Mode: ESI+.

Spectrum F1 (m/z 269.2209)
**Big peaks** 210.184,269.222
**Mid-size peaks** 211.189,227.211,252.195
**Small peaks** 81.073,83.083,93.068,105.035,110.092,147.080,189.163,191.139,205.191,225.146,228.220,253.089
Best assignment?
Mass differences fit C2H2O to 227.211. Ranked ion formulas (unconfirmed): C15H29N2O2+ (score 0.85, explains 45%). If C15H29N2O2+: assigned ions: 252.195 C15H26NO2+, 227.211 C13H27N2O+, 210.184 C13H24NO+, 189.163 C14H21+, 147.080 C10H11O+. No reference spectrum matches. Elutes at 341 s.

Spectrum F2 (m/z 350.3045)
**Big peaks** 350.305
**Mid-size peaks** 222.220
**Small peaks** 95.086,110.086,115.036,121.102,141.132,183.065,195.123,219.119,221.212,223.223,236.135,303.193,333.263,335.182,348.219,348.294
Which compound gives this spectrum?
The ion is C22H40NO2+. Elutes at 341 s.

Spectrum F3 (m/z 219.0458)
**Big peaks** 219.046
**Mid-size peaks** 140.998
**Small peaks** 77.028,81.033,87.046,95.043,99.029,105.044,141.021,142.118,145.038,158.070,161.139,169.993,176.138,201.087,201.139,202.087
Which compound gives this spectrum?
Mass differences fit C6H6 to 140.998. Small ions: 158.070 C9H8N3+. No confident formula. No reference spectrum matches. Elutes at 341 s.

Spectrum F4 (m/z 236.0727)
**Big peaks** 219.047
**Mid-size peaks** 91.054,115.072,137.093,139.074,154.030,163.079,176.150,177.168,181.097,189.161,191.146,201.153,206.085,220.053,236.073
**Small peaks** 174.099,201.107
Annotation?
Small ions: 91.054 C7H7+. Ranked ion formulas (unconfirmed): C12H14NO2S+ (score 0.36, explains 29%). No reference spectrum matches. Elutes at 342 s.

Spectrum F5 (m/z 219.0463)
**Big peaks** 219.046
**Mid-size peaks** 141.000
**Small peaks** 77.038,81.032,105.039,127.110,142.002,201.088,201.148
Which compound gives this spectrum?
Mass differences fit C6H6 to 141.000. Ranked ion formulas (unconfirmed): C12H11O2S+ (score 0.29, explains 45%). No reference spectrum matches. Elutes at 343 s.

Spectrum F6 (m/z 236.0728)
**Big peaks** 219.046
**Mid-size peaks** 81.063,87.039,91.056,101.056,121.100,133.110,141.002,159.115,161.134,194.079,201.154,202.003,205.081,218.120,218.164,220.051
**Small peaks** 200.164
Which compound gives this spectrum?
Best ion formula, uncertain: C12H14NO2S+. This spectrum alone may not be enough to confirm it. Some main peaks are unassigned, so the spectrum may be mixed. Elutes at 343 s.

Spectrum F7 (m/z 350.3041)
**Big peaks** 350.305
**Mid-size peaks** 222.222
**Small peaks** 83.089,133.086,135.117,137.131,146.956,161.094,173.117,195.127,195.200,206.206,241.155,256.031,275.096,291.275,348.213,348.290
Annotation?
Best ion formula, uncertain: C22H40NO2+. Elutes at 343 s.

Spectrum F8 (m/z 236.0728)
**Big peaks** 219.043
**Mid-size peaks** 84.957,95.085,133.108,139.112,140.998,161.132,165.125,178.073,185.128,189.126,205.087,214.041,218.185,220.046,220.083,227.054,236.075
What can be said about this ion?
Small ions: 95.085 C7H11+. No confident formula. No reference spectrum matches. Elutes at 344 s.

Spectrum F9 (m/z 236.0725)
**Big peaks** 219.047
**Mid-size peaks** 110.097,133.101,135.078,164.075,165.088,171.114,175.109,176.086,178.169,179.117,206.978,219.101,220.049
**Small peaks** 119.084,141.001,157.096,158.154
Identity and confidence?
Small ions: 119.084 C9H11+. Ranked ion formulas (unconfirmed): C12H14NO2S+ (score 0.13, explains 18%). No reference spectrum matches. Elutes at 345 s.

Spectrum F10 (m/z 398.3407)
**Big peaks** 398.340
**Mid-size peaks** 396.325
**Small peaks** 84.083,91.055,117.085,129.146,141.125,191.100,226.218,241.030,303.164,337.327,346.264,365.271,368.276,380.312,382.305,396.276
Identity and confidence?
Best ion formula, uncertain: C27H44NO+. Elutes at 346 s.

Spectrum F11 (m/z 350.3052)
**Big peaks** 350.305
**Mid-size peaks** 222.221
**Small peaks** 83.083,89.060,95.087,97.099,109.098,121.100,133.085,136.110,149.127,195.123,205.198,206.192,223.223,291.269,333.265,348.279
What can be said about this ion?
The ion is C22H40NO2+. Elutes at 347 s.

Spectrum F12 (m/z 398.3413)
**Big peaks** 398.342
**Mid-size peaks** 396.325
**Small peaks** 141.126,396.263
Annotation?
Ranked ion formulas (unconfirmed): C27H44NO+ (score 0.79, explains 40%). The first would be C27H43NO as [M+H]+. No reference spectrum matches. Elutes at 347 s.

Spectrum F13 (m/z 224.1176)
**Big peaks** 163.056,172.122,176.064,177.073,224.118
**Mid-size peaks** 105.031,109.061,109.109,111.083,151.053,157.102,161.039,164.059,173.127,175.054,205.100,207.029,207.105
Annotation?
Best ion formula, uncertain: C13H19OS+. What was isolated is the M+1 isotope of that ion. Elutes at 348 s.

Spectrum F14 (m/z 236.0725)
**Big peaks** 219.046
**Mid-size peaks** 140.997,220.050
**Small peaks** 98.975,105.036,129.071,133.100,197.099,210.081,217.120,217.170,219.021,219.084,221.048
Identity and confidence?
Mass differences fit NH3 to 219.046. Ranked ion formulas (unconfirmed): C12H14NO2S+ (score 0.37, explains 32%). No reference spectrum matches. Elutes at 349 s.

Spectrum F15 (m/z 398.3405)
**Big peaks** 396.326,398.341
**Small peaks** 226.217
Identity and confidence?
Best ion formula, uncertain: C27H44NO+. This scan alone may not settle the call. Elutes at 349 s.

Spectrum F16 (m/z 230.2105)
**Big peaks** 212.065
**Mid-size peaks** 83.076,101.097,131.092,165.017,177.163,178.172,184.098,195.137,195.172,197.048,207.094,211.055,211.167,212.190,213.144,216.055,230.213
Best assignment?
The ion is C13H28NO2+. This scan alone may not settle the call. Some main peaks are unassigned, so the spectrum may be mixed. Elutes at 349 s.

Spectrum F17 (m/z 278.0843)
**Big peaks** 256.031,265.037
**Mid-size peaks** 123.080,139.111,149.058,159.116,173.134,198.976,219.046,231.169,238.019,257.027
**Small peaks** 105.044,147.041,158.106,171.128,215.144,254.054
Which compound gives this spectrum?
Small ions: 159.116 C12H15+, 123.080 C8H11O+. No confident formula. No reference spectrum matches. Elutes at 349 s.

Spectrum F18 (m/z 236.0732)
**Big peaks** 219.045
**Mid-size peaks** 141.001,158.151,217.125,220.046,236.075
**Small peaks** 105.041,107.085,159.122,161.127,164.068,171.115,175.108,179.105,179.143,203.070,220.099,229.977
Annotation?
Best ion formula, uncertain: C12H14NO2S+. This spectrum alone may not be enough to confirm it. Elutes at 351 s.

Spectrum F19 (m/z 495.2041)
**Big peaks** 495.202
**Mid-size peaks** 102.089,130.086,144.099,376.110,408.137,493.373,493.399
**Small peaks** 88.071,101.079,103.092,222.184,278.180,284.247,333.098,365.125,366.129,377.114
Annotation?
Small ions: 130.086 C6H12NO2+. No confident formula. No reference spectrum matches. Elutes at 352 s.

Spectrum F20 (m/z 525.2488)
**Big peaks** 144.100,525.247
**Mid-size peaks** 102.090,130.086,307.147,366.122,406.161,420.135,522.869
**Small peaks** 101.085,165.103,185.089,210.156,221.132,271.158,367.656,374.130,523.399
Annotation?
Small ions: 130.086 C6H12NO2+. No confident formula. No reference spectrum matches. Elutes at 352 s.

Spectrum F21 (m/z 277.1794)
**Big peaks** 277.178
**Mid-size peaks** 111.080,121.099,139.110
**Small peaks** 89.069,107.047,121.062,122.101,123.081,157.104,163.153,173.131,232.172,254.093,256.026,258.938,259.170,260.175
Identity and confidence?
The ion is C17H25O3+. Elutes at 353 s.

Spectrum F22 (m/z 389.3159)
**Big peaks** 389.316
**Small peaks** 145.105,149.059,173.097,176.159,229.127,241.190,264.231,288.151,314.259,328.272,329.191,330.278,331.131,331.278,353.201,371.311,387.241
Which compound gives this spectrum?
No confident formula. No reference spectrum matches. Elutes at 353 s.

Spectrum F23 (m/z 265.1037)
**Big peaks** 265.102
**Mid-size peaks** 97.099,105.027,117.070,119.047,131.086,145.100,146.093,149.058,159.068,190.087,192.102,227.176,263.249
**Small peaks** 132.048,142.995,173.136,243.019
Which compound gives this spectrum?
No confident formula. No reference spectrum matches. Elutes at 356 s.

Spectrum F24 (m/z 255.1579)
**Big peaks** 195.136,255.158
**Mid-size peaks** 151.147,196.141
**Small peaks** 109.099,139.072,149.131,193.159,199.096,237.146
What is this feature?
Ion C14H23O4+, likely [M+H]+ of C14H22O4; structure open. Elutes at 356 s.
Fragment ions: m/z 149.131 C11H17+ | m/z 151.147 C11H19+ | m/z 195.136 C12H19O2+ | m/z 237.146 C14H21O3+ | m/z 255.158 C14H23O4+ (precursor)

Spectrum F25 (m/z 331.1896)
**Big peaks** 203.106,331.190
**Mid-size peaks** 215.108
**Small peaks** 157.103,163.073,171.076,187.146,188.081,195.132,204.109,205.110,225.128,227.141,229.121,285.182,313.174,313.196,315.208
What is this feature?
Ion C20H27O4+, likely [M+H]+ of C20H26O4; structure open. Elutes at 356 s.
Fragment ions: m/z 187.146 C14H19+ | m/z 203.106 C13H15O2+ | m/z 227.141 C16H19O+ | m/z 229.121 C15H17O2+ | m/z 285.182 C19H25O2+ | m/z 331.190 C20H27O4+ (precursor)

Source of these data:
Species named by the depositors: Sediment community
Acquired on: maXis
Sample: material: sediment extract; method: maXis
Data set: Standards and Controls Relating to Belizean Sediment Metabolome Analysis
